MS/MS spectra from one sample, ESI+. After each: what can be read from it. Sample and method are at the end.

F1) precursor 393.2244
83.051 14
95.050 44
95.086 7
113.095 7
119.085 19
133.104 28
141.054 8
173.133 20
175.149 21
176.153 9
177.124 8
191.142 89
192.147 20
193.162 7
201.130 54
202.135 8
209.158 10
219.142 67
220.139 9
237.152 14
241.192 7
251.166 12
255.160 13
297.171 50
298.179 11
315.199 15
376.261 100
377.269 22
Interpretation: Ion formula probably C22H33O6+. This ion alone may not settle the call. Eluted at 794 s.
Peak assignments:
83.051 C5H7O+
95.050 C6H7O+
95.086 C7H11+
113.095 C7H13O+
119.085 C9H11+
141.054 C7H9O3+
173.133 C13H17+
175.149 C13H19+
191.142 C13H19O+
201.130 C14H17O+
251.166 C15H23O3+
255.160 C14H23O4+
297.171 C16H25O5+

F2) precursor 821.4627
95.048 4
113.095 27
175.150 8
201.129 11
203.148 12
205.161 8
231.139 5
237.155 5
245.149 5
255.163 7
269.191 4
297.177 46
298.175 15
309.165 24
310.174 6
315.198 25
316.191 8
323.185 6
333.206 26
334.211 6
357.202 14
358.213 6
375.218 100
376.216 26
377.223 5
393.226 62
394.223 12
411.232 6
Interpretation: Ion formula probably C44H69O14+. This scan alone may not settle the call. Eluted at 796 s.
Peak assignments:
95.048 C6H7O+
113.095 C7H13O+
175.150 C13H19+
201.129 C14H17O+
205.161 C14H21O+
231.139 C15H19O2+
269.191 C19H25O+
309.165 C24H21+
315.198 C20H27O3+
323.185 C18H27O5+
333.206 C20H29O4+
357.202 C22H29O4+
375.218 C22H31O5+
393.226 C22H33O6+

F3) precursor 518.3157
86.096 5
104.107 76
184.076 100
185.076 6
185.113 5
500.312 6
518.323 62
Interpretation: Ion C26H49NO7P+, likely [M+H]+ of C26H48NO7P; structure open. Eluted at 863 s.
Peak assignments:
86.096 C5H12N+
104.107 C5H14NO+
184.076 C12H10NO+
500.312 C26H47NO6P+
518.323 precursor

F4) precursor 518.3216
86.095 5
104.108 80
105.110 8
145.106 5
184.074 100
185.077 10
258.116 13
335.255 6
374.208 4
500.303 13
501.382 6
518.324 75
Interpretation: Ion C26H49NO7P+, likely [M+H]+ of C26H48NO7P; structure open. Class: Glycerophospholipids. Eluted at 864 s.
Peak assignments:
86.095 C5H12N+
104.108 C5H14NO+
335.255 C21H35O3+
374.208 C18H33NO5P+
518.324 precursor

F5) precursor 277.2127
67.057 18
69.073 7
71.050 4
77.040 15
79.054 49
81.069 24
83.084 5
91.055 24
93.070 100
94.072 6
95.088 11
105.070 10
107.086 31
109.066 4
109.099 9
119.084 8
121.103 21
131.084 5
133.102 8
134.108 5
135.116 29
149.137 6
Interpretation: Ion formula probably C18H29O2+. This scan alone may not settle the call. Eluted at 897 s.
Peak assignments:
71.050 C4H7O+
77.040 C6H5+
79.054 C6H7+
81.069 C6H9+
83.084 C6H11+
91.055 C7H7+
93.070 C7H9+
105.070 C8H9+
107.086 C8H11+
109.066 C7H9O+
119.084 C9H11+
131.084 C10H11+
133.102 C10H13+
135.116 C10H15+

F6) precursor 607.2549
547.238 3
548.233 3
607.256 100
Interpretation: Ion formula probably C32H40NaO10+. This scan alone may not settle the call. Eluted at 1151 s.
Peak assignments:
547.238 C32H35O8+
607.256 precursor

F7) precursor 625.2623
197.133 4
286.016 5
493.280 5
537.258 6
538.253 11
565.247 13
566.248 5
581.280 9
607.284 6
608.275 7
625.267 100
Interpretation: Ion formula probably C32H42NaO11+. Eluted at 1218 s.

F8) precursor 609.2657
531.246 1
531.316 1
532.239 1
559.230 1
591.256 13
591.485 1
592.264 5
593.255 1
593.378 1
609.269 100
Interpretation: Ion formula probably C32H42NaO10+. This scan alone may not settle the call. Eluted at 1240 s.
Peak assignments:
591.256 C32H40NaO9+
609.269 precursor

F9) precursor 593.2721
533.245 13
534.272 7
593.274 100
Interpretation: Ion formula probably C32H42NaO9+. This scan alone may not settle the call. Eluted at 1296 s.
Peak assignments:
533.245 C30H38NaO7+
593.274 precursor

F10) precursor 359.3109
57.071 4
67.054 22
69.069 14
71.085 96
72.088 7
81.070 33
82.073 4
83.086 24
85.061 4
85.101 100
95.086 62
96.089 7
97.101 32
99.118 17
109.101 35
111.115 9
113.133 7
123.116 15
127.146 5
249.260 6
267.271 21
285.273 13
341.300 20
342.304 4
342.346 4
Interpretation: Likely the lipid MG 18:0 (C21H42O4, [M+H]+). Eluted at 1324 s.
Peak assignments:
57.071 C4H9+
67.054 C5H7+
69.069 C5H9+
71.085 C5H11+
81.070 C6H9+
83.086 C6H11+
85.101 C6H13+
95.086 C7H11+
97.101 C7H13+
99.118 C7H15+
109.101 C8H13+
111.115 C8H15+
113.133 C8H17+
123.116 C9H15+
249.260 C18H33+
267.271 C18H35O+

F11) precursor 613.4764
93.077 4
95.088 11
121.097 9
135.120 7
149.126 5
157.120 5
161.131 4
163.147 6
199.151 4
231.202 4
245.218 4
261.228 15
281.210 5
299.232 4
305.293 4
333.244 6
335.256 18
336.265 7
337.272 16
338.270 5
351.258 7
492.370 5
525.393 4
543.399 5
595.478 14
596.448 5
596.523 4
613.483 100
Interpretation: Ion formula probably C39H65O5+. Eluted at 1409 s.

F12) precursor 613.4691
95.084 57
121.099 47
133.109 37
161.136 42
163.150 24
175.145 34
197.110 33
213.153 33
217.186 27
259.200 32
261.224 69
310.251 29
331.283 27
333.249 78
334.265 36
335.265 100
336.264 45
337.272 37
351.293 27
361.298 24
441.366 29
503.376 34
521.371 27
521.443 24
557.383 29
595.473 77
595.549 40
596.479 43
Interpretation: Ion formula probably C35H65O8+. This scan alone may not settle the call. Eluted at 1411 s.

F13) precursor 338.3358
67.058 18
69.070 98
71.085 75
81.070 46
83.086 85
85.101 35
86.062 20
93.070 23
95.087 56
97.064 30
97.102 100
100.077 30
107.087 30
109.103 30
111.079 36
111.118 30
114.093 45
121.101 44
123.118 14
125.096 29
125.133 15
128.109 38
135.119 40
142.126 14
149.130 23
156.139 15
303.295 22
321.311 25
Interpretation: Ion formula probably C22H44NO+. Eluted at 1425 s.
Peak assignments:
69.070 C5H9+
71.085 C5H11+
81.070 C6H9+
83.086 C6H11+
85.101 C6H13+
93.070 C7H9+
95.087 C7H11+
97.064 C6H9O+
97.102 C7H13+
100.077 C5H10NO+
107.087 C8H11+
109.103 C8H13+
111.079 C7H11O+
111.118 C8H15+
114.093 C6H12NO+
121.101 C9H13+
123.118 C9H15+
125.096 C8H13O+
125.133 C9H17+
135.119 C10H15+
156.139 C9H18NO+

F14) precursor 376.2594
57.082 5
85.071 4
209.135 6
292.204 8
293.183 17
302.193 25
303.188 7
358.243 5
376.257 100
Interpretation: Ion formula probably C21H34N3O3+. This scan alone may not settle the call. Eluted at 1431 s.

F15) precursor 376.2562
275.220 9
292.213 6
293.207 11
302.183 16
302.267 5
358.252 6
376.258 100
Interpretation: Ion C21H34N3O3+, likely [M+H]+ of C21H33N3O3; structure open. This scan alone may not settle the call. Eluted at 1456 s.
Peak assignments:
293.207 C18H29O3+
302.183 C17H24N3O2+
358.252 C21H32N3O2+
376.258 precursor
Ranked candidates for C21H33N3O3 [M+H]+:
CC(C)(C)C(=O)Nc1cc(NC(=O)C(C)(C)C)cc(NC(=O)C(C)(C)C)c1 (0.45)
N-[3,5-bis(2-methylbutanoylamino)phenyl]-2-methylbutanamide, CCC(C)C(=O)Nc1cc(NC(=O)C(C)CC)cc(NC(=O)C(C)CC)c1 (0.08)
CC(C)(C)C(=O)Nc1ccc(NC(=O)C(C)(C)C)c(NC(=O)C(C)(C)C)c1 (0.03)
other (0.44)

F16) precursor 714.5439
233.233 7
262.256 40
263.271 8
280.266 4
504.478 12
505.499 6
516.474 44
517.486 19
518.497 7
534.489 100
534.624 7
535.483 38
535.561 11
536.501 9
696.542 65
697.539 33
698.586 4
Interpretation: Ion C40H76NO9+, likely [M+H]+ of C40H75NO9; structure open. This scan alone may not settle the call. Eluted at 1460 s.
Peak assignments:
263.271 C19H35+
280.266 C18H34NO+
504.478 C33H62NO2+
505.499 C34H65O2+
516.474 C34H62NO2+
517.486 C31H65O5+
518.497 C34H64NO2+
534.489 C34H64NO3+
535.483 C38H63O+
536.501 C34H66NO3+
696.542 C40H74NO8+

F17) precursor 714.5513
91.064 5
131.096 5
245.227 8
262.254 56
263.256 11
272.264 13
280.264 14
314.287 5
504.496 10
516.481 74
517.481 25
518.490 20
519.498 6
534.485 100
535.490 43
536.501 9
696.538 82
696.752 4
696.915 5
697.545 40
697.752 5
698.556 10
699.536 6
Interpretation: Ion C40H76NO9+, likely [M+H]+ of C40H75NO9; structure open. Class: Sphingolipids. Eluted at 1461 s.
Peak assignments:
245.227 C18H29+
262.254 C18H32N+
280.264 C18H34NO+
314.287 C22H36N+
516.481 C34H62NO2+
518.490 C34H64NO2+
534.485 C34H64NO3+
536.501 C34H66NO3+
696.538 C40H74NO8+

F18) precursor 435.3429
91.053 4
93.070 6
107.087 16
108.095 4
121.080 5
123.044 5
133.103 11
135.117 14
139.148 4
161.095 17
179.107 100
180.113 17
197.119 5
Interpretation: Ion C27H47O4+, likely [M+H]+ of C27H46O4; structure open. This scan alone may not settle the call. Eluted at 1475 s.
Peak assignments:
91.053 C7H7+
93.070 C7H9+
107.087 C8H11+
123.044 C7H7O2+
133.103 C10H13+
135.117 C10H15+
139.148 C10H19+
161.095 C11H13O+
179.107 C11H15O2+
197.119 C11H17O3+
Ranked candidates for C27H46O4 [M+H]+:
3-O-palmitoylloliolide, CCCCCCCCCCCCCCCC(=O)OC1CC(C)(C)C2=CC(=O)OC2(C)C1 (0.47)
other (0.53)

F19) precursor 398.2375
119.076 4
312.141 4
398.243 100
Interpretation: Ion formula probably C21H33N3NaO3+. This ion alone may not settle the call. Eluted at 1623 s.

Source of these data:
Organism: Myoporum caprarioides
MS platform: micrOTOF-Q II
Study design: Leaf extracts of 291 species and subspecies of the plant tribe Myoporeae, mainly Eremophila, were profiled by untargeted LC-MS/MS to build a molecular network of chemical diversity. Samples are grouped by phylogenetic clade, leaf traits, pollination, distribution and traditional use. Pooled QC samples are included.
Material: leaf extract
Phylogenetic clade: ag
Setting: southwestern temperate
Project: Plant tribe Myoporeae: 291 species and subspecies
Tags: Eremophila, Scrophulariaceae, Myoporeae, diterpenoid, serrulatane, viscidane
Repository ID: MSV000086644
